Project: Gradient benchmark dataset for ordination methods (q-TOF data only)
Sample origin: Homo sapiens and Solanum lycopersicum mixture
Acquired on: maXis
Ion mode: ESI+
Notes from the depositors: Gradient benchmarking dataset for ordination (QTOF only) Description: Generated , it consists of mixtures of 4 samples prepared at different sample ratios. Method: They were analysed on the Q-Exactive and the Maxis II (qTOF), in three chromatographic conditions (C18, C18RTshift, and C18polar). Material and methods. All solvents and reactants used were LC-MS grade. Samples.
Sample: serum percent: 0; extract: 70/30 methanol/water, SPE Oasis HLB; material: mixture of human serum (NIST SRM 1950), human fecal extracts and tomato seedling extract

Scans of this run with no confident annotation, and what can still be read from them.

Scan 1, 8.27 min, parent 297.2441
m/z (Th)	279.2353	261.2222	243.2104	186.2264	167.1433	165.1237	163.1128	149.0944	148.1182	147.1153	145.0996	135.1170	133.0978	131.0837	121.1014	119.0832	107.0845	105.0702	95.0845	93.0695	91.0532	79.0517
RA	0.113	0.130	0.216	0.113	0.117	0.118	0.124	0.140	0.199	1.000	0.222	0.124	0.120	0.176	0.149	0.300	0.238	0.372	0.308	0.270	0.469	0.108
assignment	-	-	C18H27+ loss of 3 H2O	-	C11H19O+	-	-	-	-	C11H15+	-	C10H15+	-	-	C9H13+	-	C8H11+	C8H9+	C7H11+	C7H9+	C7H7+	-
Annotation: C18H33O3+; most likely C18H32O3 as [M+H]+. No structure assigned.

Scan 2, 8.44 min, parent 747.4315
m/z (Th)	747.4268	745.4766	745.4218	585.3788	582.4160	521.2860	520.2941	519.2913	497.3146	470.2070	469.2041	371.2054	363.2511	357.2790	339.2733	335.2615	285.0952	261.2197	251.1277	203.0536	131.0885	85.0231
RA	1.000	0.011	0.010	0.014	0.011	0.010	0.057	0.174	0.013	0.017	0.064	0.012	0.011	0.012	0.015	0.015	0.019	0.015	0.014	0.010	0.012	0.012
assignment	precursor	-	-	-	-	-	-	-	-	-	-	C19H31O7+	-	C24H37O2+	-	-	-	C18H29O+	C14H19O4+	C8H11O6+	-	-
Annotation: Ion formula probably C39H64NaO12+.

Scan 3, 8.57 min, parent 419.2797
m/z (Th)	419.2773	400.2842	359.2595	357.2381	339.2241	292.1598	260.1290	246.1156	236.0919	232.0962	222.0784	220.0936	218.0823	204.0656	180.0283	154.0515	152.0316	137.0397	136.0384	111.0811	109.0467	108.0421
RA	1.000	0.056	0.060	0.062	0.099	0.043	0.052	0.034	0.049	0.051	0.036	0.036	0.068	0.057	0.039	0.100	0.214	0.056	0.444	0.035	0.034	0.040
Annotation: Ion formula probably C25H39O5+. This scan alone may not settle the call.

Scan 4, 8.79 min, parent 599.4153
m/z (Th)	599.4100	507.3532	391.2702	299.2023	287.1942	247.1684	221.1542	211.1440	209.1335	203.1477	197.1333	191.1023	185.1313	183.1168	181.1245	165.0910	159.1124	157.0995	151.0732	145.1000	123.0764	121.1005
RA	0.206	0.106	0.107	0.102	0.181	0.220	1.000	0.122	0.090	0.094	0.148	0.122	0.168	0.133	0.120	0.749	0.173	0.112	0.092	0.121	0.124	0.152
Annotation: Fragments with one fitting formula: 145.1000 C11H13+, 121.1005 C9H13+. Formula: undetermined. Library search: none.

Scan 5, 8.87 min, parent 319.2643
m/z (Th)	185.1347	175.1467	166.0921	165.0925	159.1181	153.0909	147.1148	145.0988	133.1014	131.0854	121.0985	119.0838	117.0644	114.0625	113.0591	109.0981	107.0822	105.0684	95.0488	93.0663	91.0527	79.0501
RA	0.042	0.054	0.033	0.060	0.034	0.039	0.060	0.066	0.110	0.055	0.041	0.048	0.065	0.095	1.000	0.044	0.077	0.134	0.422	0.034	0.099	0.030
assignment	-	C13H19+	-	-	-	-	-	-	C10H13+	C10H11+	-	-	-	-	C6H9O2+	-	-	-	C6H7O+	-	-	-
Annotation: C21H35O2+; most likely C21H34O2 as [M+H]+. No structure assigned. This scan alone may not settle the call.

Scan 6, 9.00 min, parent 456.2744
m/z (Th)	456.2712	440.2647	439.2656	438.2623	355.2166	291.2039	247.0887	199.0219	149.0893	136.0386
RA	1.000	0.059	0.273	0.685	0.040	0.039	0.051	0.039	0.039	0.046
assignment	precursor	-	-	C25H37NNaO4+ loss of H2O	-	-	-	-	-	C7H6NO2+
Annotation: Ion formula probably C25H39NNaO5+.

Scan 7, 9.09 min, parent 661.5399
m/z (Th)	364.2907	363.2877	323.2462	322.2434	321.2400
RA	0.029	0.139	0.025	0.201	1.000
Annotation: Tentative formulas, best first: C36H73N2O8+, score 0.14. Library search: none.

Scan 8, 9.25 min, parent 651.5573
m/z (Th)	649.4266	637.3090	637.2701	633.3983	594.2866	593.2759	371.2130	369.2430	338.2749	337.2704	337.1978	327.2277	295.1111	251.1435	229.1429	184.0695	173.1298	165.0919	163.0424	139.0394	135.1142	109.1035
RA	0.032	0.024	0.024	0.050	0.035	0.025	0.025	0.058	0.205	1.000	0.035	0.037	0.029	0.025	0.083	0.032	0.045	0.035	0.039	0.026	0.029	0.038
assignment	-	-	-	-	-	-	-	-	-	C21H37O3+	-	-	-	-	C12H21O4+	-	-	-	-	-	-	-
Annotation: Ion formula probably C40H75O6+.
